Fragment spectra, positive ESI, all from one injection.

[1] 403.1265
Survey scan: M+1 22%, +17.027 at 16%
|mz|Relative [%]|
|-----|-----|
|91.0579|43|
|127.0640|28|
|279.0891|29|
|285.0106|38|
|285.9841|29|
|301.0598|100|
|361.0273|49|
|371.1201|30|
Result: Best ion formula, uncertain: C21H20N2NaO5+. A better scan would help confirm this. Much of the strong signal is not assigned to this ion. RT = 116 s

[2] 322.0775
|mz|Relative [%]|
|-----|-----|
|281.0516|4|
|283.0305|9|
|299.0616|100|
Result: Likely siloxane background ion. Estimated probability 0.95. RT = 117 s

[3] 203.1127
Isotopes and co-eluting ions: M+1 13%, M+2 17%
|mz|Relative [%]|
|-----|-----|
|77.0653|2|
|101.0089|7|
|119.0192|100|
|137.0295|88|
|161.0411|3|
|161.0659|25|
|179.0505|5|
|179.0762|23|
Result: Probably not a sample metabolite as such: magnesium adduct ion, MgC8H19O4+. Estimated probability 0.80. RT = 121 s

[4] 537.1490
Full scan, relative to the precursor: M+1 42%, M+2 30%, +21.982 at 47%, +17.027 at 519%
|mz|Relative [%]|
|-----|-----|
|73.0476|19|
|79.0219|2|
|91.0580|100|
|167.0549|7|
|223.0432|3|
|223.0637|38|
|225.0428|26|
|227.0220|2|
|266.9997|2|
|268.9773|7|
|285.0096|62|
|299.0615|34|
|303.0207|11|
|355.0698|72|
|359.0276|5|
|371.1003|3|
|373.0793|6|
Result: Likely siloxane background ion. Estimated probability 0.95. RT = 116 s

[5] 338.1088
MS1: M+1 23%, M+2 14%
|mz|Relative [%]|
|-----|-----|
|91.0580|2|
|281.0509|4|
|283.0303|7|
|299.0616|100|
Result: Likely siloxane background ion. Estimated probability 0.95. RT = 119 s

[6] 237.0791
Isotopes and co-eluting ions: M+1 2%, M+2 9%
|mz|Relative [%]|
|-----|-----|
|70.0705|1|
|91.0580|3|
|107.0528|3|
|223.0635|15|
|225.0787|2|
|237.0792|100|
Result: Likely siloxane background ion. Estimated probability 0.95. RT = 117 s

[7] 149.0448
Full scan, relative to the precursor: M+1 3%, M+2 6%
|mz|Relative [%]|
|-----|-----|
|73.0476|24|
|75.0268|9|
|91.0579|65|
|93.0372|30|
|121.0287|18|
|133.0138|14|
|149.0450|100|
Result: The ion is C5H9O5+. This ion alone may not settle the call. RT = 118 s

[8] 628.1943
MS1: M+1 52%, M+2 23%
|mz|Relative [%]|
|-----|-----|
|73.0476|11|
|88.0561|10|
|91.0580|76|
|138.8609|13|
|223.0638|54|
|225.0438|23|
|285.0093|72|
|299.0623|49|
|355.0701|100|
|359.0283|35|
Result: Likely siloxane background ion. Estimated probability 0.95. RT = 120 s

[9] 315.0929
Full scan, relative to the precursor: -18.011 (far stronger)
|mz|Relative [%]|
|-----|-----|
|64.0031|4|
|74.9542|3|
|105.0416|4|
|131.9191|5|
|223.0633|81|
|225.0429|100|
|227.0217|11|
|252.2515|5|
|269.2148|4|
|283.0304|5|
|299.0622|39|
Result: Likely siloxane background ion. Estimated probability 0.95. RT = 119 s

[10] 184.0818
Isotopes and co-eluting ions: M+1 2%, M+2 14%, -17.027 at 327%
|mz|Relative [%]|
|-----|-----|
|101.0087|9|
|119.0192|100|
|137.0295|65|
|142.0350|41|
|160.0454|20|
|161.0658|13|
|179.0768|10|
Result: Probably not a sample metabolite as such: magnesium adduct ion, MgC7H14NO3+. Estimated probability 0.67. RT = 117 s

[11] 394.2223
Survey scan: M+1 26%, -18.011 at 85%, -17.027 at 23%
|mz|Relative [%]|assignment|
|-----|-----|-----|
|67.9133|9||
|70.0049|10||
|96.0298|10||
|117.8521|10||
|135.0809|36|C9H11O+|
|140.1103|10||
|209.1173|100|C12H17O3+|
|222.0390|12||
Result: [M+NH4]+ of C21H28O6, probably Bisphenol A bis(2,3-dihydroxypropyl) ether, CC(C)(c1ccc(OCC(O)CO)cc1)c1ccc(OCC(O)CO)cc1. Estimated probability 0.84. RT = 117 s.
Ranked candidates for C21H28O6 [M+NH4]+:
Bisphenol A bis(2,3-dihydroxypropyl) ether, CC(C)(c1ccc(OCC(O)CO)cc1)c1ccc(OCC(O)CO)cc1 (0.84)
something else (0.16)

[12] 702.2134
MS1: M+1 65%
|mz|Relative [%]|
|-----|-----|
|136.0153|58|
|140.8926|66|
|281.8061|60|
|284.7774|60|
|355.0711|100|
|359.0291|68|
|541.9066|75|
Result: Likely siloxane background ion. A better scan would help confirm this. Estimated probability 0.93. RT = 115 s

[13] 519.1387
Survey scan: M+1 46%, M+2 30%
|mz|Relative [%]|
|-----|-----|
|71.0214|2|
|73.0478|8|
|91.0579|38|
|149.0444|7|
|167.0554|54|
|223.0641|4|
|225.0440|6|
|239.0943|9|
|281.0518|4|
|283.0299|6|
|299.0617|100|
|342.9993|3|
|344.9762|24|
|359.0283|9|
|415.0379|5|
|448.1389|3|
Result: Likely siloxane background ion. Estimated probability 0.95. RT = 119 s

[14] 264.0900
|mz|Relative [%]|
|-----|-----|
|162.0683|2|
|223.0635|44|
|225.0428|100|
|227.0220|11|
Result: Likely siloxane background ion. Estimated probability 0.95. RT = 121 s

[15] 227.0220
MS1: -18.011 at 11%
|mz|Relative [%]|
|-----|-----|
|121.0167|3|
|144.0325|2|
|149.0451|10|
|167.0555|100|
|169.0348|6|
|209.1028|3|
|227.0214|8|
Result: Likely siloxane background ion. Estimated probability 0.95. RT = 120 s

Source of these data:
Organism: Homo sapiens
Instrument: Thermo Scientific Q Exactive Orbitrap
Run details: treatment: intracerebroventricular transplantation of allogeneic neural stem cells; clinical group: secondary progressive multiple sclerosis; material: cerebrospinal fluid; method: lipidomics positive mode; time: 1 month after transplantation; time group: FU1
Dataset: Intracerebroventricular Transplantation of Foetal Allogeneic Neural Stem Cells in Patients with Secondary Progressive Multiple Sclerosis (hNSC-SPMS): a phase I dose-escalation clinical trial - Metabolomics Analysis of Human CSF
